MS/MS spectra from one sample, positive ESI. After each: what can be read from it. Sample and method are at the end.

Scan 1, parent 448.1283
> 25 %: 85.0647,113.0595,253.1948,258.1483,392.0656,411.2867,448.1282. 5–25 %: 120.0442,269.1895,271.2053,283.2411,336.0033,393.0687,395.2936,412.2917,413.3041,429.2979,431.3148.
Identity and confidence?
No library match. Formula: undetermined. Precursor loses C4H8 to 392.0656. Small ions: 113.0595 C6H9O2+, 85.0647 C5H9O+. Eluted at 6.0 min.

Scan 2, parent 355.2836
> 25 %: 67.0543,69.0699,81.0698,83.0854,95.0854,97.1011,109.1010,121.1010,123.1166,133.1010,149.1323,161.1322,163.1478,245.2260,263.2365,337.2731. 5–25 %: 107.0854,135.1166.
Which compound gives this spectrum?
C21H39O4+; most likely C21H38O4 as [M+H]+. No structure assigned. Eluted at 6.0 min.
Assigned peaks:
m/z 67.0543 C5H7+
m/z 69.0699 C5H9+
m/z 81.0698 C6H9+
m/z 83.0854 C6H11+
m/z 95.0854 C7H11+
m/z 97.1011 C7H13+
m/z 107.0854 C8H11+
m/z 109.1010 C8H13+
m/z 121.1010 C9H13+
m/z 123.1166 C9H15+
m/z 133.1010 C10H13+
m/z 135.1166 C10H15+
m/z 149.1323 C11H17+
m/z 161.1322 C12H17+
m/z 163.1478 C12H19+
m/z 245.2260 C18H29+
m/z 263.2365 C18H31O+ (C3H8O3 lost)
m/z 337.2731 C21H37O3+ (H2O lost)

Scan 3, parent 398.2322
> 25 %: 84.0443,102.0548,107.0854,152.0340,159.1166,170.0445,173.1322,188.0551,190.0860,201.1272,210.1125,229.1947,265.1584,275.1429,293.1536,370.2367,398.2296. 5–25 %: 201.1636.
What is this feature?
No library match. Formula: undetermined. Precursor loses CO to 370.2367. Small ions: 173.1322 C13H17+, 170.0445 C7H8NO4+, 159.1166 C12H15+, 107.0854 C8H11+, 102.0548 C4H8NO2+, 84.0443 C4H6NO+. Often a marker: 84.0443 (glutamate or glutamine fragment); isomers are possible. Eluted at 6.1 min.

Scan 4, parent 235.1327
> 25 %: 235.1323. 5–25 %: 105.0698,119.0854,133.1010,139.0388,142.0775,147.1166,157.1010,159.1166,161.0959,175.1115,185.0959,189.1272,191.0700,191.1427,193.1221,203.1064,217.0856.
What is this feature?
C14H19O3+; most likely C14H18O3 as [M+H]+. No structure assigned. Eluted at 6.1 min.
Ranked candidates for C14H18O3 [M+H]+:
Phomenin B, CC=C(C)C=C(C)c1cc(OC)c(C)c(=O)o1: 28%
CC=C(C)C=C(C)c1oc(=O)cc(OC)c1C: 14%
CCC=C(C)C=Cc1cc(OC)c(C)c(=O)o1: 4%
something else: 54%
Assigned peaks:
m/z 105.0698 C8H9+
m/z 119.0854 C9H11+
m/z 133.1010 C10H13+
m/z 139.0388 C7H7O3+ (C7H12 lost)
m/z 142.0775 C11H10+•
m/z 147.1166 C11H15+ (C3H4O3 lost)
m/z 157.1010 C12H13+ (C2H6O3 lost)
m/z 159.1166 C12H15+ (C2H4O3 lost)
m/z 161.0959 C11H13O+ (C3H6O2 lost)
m/z 175.1115 C12H15O+ (C2H4O2 lost)
m/z 185.0959 C13H13O+ (CH6O2 lost)
m/z 189.1272 C13H17O+ (CH2O2 lost)
m/z 191.0700 C11H11O3+ (C3H8 lost)
m/z 191.1427 C13H19O+ (CO2 lost)
m/z 193.1221 C12H17O2+ (C2H2O lost)
m/z 203.1064 C13H15O2+ (CH4O lost)
m/z 235.1323 C14H19O3+ (precursor)

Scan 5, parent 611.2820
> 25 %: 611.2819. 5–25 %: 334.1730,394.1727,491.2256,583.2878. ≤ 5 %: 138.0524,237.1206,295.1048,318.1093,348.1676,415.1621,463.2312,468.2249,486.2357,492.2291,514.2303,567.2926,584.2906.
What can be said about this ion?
Tentative composition C33H40N4NaO6+. Eluted at 6.2 min.
Ranked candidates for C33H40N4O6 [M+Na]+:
CC(C)C1NC(=O)C2CCCN2C(=O)C(Cc2ccccc2)NC(=O)C(Cc2ccccc2)OC(=O)C2CCCN2C1=O (in silico): 13%
something else: 87%
Assigned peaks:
m/z 138.0524 C5H9NNaO2+
m/z 237.1206 C10H18N2NaO3+
m/z 295.1048 C15H16N2NaO3+
m/z 318.1093 C18H17NNaO3+
m/z 334.1730 C15H25N3NaO4+
m/z 348.1676 C19H23N3NaO2+
m/z 394.1727 C20H25N3NaO4+
m/z 463.2312 C24H32N4NaO4+
m/z 468.2249 C27H31N3NaO3+
m/z 486.2357 C27H33N3NaO4+
m/z 491.2256 C25H32N4NaO5+
m/z 514.2303 C28H33N3NaO5+ (C5H7NO lost)
m/z 567.2926 C32H40N4NaO4+ (CO2 lost)
m/z 583.2878 C32H40N4NaO5+ (CO lost)
m/z 611.2819 C33H40N4NaO6+ (precursor)

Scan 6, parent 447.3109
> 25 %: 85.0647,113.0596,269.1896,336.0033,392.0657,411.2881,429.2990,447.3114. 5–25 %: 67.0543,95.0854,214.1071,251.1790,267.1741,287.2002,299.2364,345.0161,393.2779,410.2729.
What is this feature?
The ion is C27H43O5+. Likely class: Steroids and steroid derivatives. Eluted at 6.2 min.
Assigned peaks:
m/z 67.0543 C5H7+
m/z 85.0647 C5H9O+
m/z 95.0854 C7H11+
m/z 113.0596 C6H9O2+
m/z 269.1896 C19H25O+
m/z 287.2002 C19H27O2+
m/z 299.2364 C21H31O+
m/z 393.2779 C27H37O2+ (3 H2O lost)
m/z 411.2881 C27H39O3+ (2 H2O lost)
m/z 429.2990 C27H41O4+ (H2O lost)
m/z 447.3114 C27H43O5+ (precursor)

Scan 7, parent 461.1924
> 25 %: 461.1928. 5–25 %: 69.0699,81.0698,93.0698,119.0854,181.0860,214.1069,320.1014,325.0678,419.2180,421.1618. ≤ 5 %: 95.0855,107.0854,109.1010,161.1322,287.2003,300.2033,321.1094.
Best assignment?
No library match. Formula: undetermined. Small ions: 161.1322 C12H17+, 119.0854 C9H11+, 109.1010 C8H13+, 107.0854 C8H11+, 95.0855 C7H11+, 93.0698 C7H9+, 81.0698 C6H9+, 69.0699 C5H9+. Eluted at 6.2 min.

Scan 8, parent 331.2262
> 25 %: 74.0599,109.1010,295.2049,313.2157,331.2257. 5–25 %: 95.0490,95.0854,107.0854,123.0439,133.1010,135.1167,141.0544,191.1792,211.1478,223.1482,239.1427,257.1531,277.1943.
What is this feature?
The ion is C21H31O3+. Eluted at 6.4 min.
Assigned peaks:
m/z 95.0490 C6H7O+
m/z 95.0854 C7H11+
m/z 107.0854 C8H11+
m/z 109.1010 C8H13+
m/z 123.0439 C7H7O2+
m/z 133.1010 C10H13+
m/z 135.1167 C10H15+
m/z 141.0544 C7H9O3+
m/z 191.1792 C14H23+
m/z 211.1478 C16H19+
m/z 257.1531 C17H21O2+ (C4H10O lost)
m/z 277.1943 C21H25+ (3 H2O lost)
m/z 295.2049 C21H27O+ (2 H2O lost)
m/z 313.2157 C21H29O2+ (H2O lost)
m/z 331.2257 C21H31O3+ (precursor)

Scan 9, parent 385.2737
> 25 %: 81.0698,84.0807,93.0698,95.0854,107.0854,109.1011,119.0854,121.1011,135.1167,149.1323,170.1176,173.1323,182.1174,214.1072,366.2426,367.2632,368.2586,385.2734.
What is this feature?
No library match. Formula: undetermined. Precursor loses H2O to 367.2632. Small ions: 173.1323 C13H17+, 170.1176 C9H16NO2+, 149.1323 C11H17+, 135.1167 C10H15+, 121.1011 C9H13+, 119.0854 C9H11+, 109.1011 C8H13+, 107.0854 C8H11+, 95.0854 C7H11+, 93.0698 C7H9+, 84.0807 C5H10N+, 81.0698 C6H9+. Often a marker: 84.0807 (lysine or pipecolate immonium); isomers are possible. Eluted at 6.4 min.

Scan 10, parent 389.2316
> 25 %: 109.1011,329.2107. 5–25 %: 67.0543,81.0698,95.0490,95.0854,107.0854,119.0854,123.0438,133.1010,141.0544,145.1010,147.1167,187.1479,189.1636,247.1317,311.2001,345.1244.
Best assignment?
C23H33O5+; most likely C23H32O5 as [M+H]+. No structure assigned. Likely class: Prenol lipids. Eluted at 6.5 min.
Ranked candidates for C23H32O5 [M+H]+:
Tricycloalternarene b, CC(=O)OCC(C)=CCCC(C)C1=CCC2(C)OC3=C(CC12)C(=O)C(O)CC3: 11%
CC(=O)OC(C)(C)C=CCC(C)C1=CCC2(C)OC3=C(CC12)C(=O)C(O)CC3 (in silico): 4%
CC(=O)OCC(C)=CCCC(C)C1=CCC2(C)OC3=C(CC12)C(=O)CCC3O (in silico): 4%
something else: 81%
Assigned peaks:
m/z 67.0543 C5H7+
m/z 81.0698 C6H9+
m/z 95.0490 C6H7O+
m/z 95.0854 C7H11+
m/z 107.0854 C8H11+
m/z 109.1011 C8H13+
m/z 119.0854 C9H11+
m/z 123.0438 C7H7O2+
m/z 133.1010 C10H13+
m/z 141.0544 C7H9O3+
m/z 145.1010 C11H13+
m/z 147.1167 C11H15+
m/z 187.1479 C14H19+
m/z 189.1636 C14H21+
m/z 247.1317 C15H19O3+
m/z 311.2001 C21H27O2+ (C2H6O3 lost)
m/z 329.2107 C21H29O3+ (C2H4O2 lost)

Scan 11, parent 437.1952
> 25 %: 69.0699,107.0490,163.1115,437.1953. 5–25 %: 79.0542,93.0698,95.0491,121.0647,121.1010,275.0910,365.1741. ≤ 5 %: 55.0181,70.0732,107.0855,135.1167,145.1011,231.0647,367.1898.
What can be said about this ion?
Tentative composition C26H29O6+. Eluted at 6.5 min.
Assigned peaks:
m/z 55.0181 C3H3O+
m/z 69.0699 C5H9+
m/z 79.0542 C6H7+
m/z 93.0698 C7H9+
m/z 95.0491 C6H7O+
m/z 107.0490 C7H7O+
m/z 107.0855 C8H11+
m/z 121.0647 C8H9O+
m/z 121.1010 C9H13+
m/z 145.1011 C11H13+
m/z 163.1115 C11H15O+
m/z 275.0910 C15H15O5+
m/z 365.1741 C23H25O4+ (C3H4O2 lost)
m/z 437.1953 C26H29O6+ (precursor)

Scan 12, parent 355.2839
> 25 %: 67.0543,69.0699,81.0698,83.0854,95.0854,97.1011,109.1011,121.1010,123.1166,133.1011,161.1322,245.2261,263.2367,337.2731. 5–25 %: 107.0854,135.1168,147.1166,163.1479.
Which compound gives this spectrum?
C21H39O4+; most likely C21H38O4 as [M+H]+. No structure assigned. Eluted at 6.5 min.
Assigned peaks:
m/z 67.0543 C5H7+
m/z 69.0699 C5H9+
m/z 81.0698 C6H9+
m/z 83.0854 C6H11+
m/z 95.0854 C7H11+
m/z 97.1011 C7H13+
m/z 107.0854 C8H11+
m/z 109.1011 C8H13+
m/z 121.1010 C9H13+
m/z 123.1166 C9H15+
m/z 133.1011 C10H13+
m/z 135.1168 C10H15+
m/z 147.1166 C11H15+
m/z 161.1322 C12H17+
m/z 163.1479 C12H19+
m/z 245.2261 C18H29+
m/z 263.2367 C18H31O+ (C3H8O3 lost)
m/z 337.2731 C21H37O3+ (H2O lost)

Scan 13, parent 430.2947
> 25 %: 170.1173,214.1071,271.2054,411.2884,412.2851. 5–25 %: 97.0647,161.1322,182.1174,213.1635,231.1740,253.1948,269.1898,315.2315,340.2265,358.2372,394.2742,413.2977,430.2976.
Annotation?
Tentatively CCC(C)c1c(O)c(C(=O)C2C3C(C)CC(C)CC3C=CC2C2(C)OC2C)c(O)n1C (C26H39NO4, [M+H]+). Eluted at 6.5 min.
Ranked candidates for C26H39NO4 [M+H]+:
CCC(C)c1c(O)c(C(=O)C2C3C(C)CC(C)CC3C=CC2C2(C)OC2C)c(O)n1C: 55%
C=C(C(C)O)C1C=CC2CC(C)CC(C)C2C1C(O)=C1C(=O)C(C(C)CC)N(C)C1=O: 6%
CC1=CC2CC(C)CC(C)C2C(C(=O)C2=C(O)C(C(C)C)N(C)C2=O)C1C1(C)OC1C: 5%
CC(C)CC1C(=O)C(=C(O)C2C3C(C)CC(C)CC3C=CC2C2(C)OC2C)C(=O)N1C: 3%
something else: 31%
Assigned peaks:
m/z 97.0647 C6H9O+
m/z 161.1322 C12H17+
m/z 170.1173 C9H16NO2+
m/z 182.1174 C10H16NO2+
m/z 213.1635 C16H21+
m/z 214.1071 C10H16NO4+
m/z 231.1740 C16H23O+
m/z 253.1948 C19H25+
m/z 269.1898 C19H25O+
m/z 271.2054 C19H27O+
m/z 315.2315 C21H31O2+
m/z 340.2265 C22H30NO2+ (C4H10O2 lost)
m/z 358.2372 C22H32NO3+ (C4H8O lost)
m/z 394.2742 C26H36NO2+ (2 H2O lost)
m/z 412.2851 C26H38NO3+ (H2O lost)
m/z 430.2976 C26H40NO4+ (precursor)

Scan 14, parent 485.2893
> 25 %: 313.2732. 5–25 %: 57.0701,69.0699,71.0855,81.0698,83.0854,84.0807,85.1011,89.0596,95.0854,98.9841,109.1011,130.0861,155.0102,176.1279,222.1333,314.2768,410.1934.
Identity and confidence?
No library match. Formula: undetermined. Small ions: 130.0861 C6H12NO2+, 109.1011 C8H13+, 95.0854 C7H11+, 89.0596 C4H9O2+, 85.1011 C6H13+, 84.0807 C5H10N+, 83.0854 C6H11+, 81.0698 C6H9+, 71.0855 C5H11+, 69.0699 C5H9+, 57.0701 C4H9+. Often a marker: 84.0807 (lysine or pipecolate immonium); isomers are possible. Eluted at 6.5 min.

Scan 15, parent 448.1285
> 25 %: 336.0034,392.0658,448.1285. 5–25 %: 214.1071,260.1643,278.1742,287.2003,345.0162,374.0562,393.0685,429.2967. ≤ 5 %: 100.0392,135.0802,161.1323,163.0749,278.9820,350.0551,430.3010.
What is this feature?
Reads as metal adduct ion. Eluted at 6.6 min.

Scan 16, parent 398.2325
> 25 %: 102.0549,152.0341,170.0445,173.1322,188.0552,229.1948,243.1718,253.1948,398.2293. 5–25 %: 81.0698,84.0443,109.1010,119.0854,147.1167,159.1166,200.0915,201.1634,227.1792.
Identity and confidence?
C24H32NO4+; most likely C24H31NO4 as [M+H]+. No structure assigned. Likely class: Pyrrolines. Eluted at 6.6 min.
Ranked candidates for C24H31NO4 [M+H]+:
Altercrasin E, CC=CC1C=C2C=CC3CC(C)CCC3C2(C)C(=O)C12C(=O)NC(C(C)O)C2=O: 15%
CC=CC=CC1C=CC2CC(C)C=CC2C1(C)C(O)=C1C(=O)NC(C(C)O)C1=O (in silico): 10%
something else: 75%
Assigned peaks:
m/z 81.0698 C6H9+
m/z 84.0443 C4H6NO+
m/z 102.0549 C4H8NO2+
m/z 109.1010 C8H13+
m/z 119.0854 C9H11+
m/z 147.1167 C11H15+
m/z 152.0341 C7H6NO3+
m/z 159.1166 C12H15+
m/z 170.0445 C7H8NO4+
m/z 173.1322 C13H17+
m/z 200.0915 C9H14NO4+
m/z 201.1634 C15H21+
m/z 227.1792 C17H23+
m/z 229.1948 C17H25+
m/z 253.1948 C19H25+
m/z 398.2293 C24H32NO4+ (precursor)

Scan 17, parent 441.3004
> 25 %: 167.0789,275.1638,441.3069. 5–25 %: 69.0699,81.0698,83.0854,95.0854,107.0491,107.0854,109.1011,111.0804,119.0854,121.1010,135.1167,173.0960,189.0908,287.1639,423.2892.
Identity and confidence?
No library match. Formula: undetermined. Precursor loses H2O to 423.2892. Small ions: 135.1167 C10H15+, 121.1010 C9H13+, 119.0854 C9H11+, 111.0804 C7H11O+, 109.1011 C8H13+, 107.0854 C8H11+, 107.0491 C7H7O+, 95.0854 C7H11+, 83.0854 C6H11+, 81.0698 C6H9+, 69.0699 C5H9+. Eluted at 6.8 min.

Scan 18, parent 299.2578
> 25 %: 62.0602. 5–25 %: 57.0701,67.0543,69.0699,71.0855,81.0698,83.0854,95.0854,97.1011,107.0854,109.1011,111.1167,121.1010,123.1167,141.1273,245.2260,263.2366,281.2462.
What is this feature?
C18H35O3+; most likely C18H34O3 as [M+H]+. No structure assigned. Likely class: Fatty Acyls. Eluted at 6.9 min.
Ranked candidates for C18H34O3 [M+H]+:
9-Oxooctadecanoic acid, CCCCCCCCCC(=O)CCCCCCCC(=O)O: 46%
10-Oxooctadecanoic acid, CCCCCCCCC(=O)CCCCCCCCC(=O)O: 5%
FA 18:1+1O, CCCCCCCCC1OC1CCCCCCCC(=O)O: 4%
something else: 45%
Assigned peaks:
m/z 57.0701 C4H9+
m/z 67.0543 C5H7+
m/z 69.0699 C5H9+
m/z 71.0855 C5H11+
m/z 81.0698 C6H9+
m/z 83.0854 C6H11+
m/z 95.0854 C7H11+
m/z 97.1011 C7H13+
m/z 107.0854 C8H11+
m/z 109.1011 C8H13+
m/z 111.1167 C8H15+
m/z 121.1010 C9H13+
m/z 123.1167 C9H15+
m/z 141.1273 C9H17O+
m/z 245.2260 C18H29+ (3 H2O lost)
m/z 263.2366 C18H31O+ (2 H2O lost)
m/z 281.2462 C18H33O2+ (H2O lost)

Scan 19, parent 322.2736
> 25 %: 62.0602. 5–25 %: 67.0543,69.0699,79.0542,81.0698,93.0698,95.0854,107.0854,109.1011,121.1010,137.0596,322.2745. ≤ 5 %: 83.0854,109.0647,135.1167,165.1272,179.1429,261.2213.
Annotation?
A weak lead: NAE 18:3, C20H35NO2, [M+H]+. Eluted at 6.9 min.
Assigned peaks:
m/z 62.0602 C2H8NO+
m/z 67.0543 C5H7+
m/z 69.0699 C5H9+
m/z 79.0542 C6H7+
m/z 81.0698 C6H9+
m/z 83.0854 C6H11+
m/z 93.0698 C7H9+
m/z 95.0854 C7H11+
m/z 107.0854 C8H11+
m/z 109.0647 C7H9O+
m/z 109.1011 C8H13+
m/z 121.1010 C9H13+
m/z 135.1167 C10H15+
m/z 137.0596 C8H9O2+
m/z 179.1429 C12H19O+
m/z 322.2745 C20H36NO2+ (precursor)

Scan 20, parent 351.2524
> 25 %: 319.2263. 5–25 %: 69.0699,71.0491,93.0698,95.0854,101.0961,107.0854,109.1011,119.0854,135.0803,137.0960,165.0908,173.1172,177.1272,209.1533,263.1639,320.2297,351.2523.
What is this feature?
C21H35O4+; most likely C21H34O4 as [M+H]+. No structure assigned. Eluted at 6.9 min.
Assigned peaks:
m/z 69.0699 C5H9+
m/z 71.0491 C4H7O+
m/z 93.0698 C7H9+
m/z 95.0854 C7H11+
m/z 101.0961 C6H13O+
m/z 107.0854 C8H11+
m/z 109.1011 C8H13+
m/z 119.0854 C9H11+
m/z 135.0803 C9H11O+
m/z 137.0960 C9H13O+
m/z 165.0908 C10H13O2+
m/z 173.1172 C9H17O3+
m/z 177.1272 C12H17O+
m/z 209.1533 C13H21O2+
m/z 263.1639 C16H23O3+ (C5H12O lost)
m/z 319.2263 C20H31O3+ (CH4O lost)
m/z 351.2523 C21H35O4+ (precursor)

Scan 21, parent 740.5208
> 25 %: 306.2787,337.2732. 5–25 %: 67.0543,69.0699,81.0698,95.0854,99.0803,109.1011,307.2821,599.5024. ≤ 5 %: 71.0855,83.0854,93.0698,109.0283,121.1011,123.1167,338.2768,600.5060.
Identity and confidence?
C41H75NO8P+; most likely C41H74NO8P as [M+H]+. No structure assigned. Likely class: Glycerophospholipids. Eluted at 7.0 min.
Ranked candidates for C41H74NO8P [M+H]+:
LNAPE 18:2/N-18:2, CCCCCC=CCC=CCCCCCCCC(=O)NCCOP(=O)(O)OCC(O)COC(=O)CCCCCCCC=CCC=CCCCCC: 30%
something else: 70%
Assigned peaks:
m/z 67.0543 C5H7+
m/z 69.0699 C5H9+
m/z 71.0855 C5H11+
m/z 81.0698 C6H9+
m/z 83.0854 C6H11+
m/z 95.0854 C7H11+
m/z 99.0803 C6H11O+
m/z 109.1011 C8H13+
m/z 306.2787 C20H36NO+
m/z 337.2732 C21H37O3+
m/z 599.5024 C39H67O4+

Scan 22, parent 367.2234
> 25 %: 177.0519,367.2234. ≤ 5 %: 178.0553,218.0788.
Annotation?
Tentative composition C22H32NaO3+. Eluted at 7.1 min.
Ranked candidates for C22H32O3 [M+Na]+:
Tricycloalternarene 4a, COC1CCC(=O)C2=C1OC1(C)CC=C(C(C)CCC=C(C)C)C1C2: 19%
Tricycloalternarene 4b, COC1CCC2=C(CC3C(C(C)CCC=C(C)C)=CCC3(C)O2)C1=O: 16%
something else: 65%
Assigned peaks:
m/z 177.0519 C8H10NaO3+
m/z 367.2234 C22H32NaO3+ (precursor)

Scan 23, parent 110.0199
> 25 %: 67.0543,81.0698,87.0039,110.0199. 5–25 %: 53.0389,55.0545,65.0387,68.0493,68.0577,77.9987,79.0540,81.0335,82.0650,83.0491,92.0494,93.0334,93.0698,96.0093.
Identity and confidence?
Probably not a sample metabolite as such: magnesium adduct ion, MgC2H4N3O+. A better scan would help confirm this. Eluted at 7.1 min.

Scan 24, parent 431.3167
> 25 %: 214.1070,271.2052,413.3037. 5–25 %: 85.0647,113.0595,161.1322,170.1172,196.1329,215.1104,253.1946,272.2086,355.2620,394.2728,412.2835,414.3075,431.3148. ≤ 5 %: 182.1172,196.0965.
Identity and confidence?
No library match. Formula: undetermined. Small ions: 170.1172 C9H16NO2+, 161.1322 C12H17+, 113.0595 C6H9O2+, 85.0647 C5H9O+. Eluted at 7.1 min.

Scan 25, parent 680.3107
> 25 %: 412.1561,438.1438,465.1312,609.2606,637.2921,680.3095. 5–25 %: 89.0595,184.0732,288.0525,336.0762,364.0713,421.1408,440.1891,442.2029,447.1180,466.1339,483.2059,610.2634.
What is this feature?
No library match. Formula: undetermined. Small ions: 89.0595 C4H9O2+. Eluted at 7.2 min.

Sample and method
Mass spectrometer: Q Exactive
Run type: pooled QC
Method: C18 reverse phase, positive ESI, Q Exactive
Dataset: Chemical and Genetic Fungal Diversity
